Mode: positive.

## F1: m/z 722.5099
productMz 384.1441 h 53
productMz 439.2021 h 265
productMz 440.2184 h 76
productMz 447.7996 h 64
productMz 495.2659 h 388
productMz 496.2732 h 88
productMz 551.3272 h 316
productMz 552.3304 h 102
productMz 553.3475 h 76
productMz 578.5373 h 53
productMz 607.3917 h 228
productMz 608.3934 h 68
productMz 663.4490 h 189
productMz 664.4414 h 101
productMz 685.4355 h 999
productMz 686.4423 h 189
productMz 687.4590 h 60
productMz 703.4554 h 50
Ion formula probably C39H74NNaO7P+. Another ion of the same compound would help confirm this. Some main peaks are unassigned, so the spectrum may be mixed. tR 7.2 min.

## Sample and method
Organism or sample type: Pseudomonas aeruginosa
Instrument: microTOF LC
Extract: ethyl acetate/methanol
Strain: PA14
Genotype: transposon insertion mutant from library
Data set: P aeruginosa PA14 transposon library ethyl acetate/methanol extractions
Tags: proteomics
Accession: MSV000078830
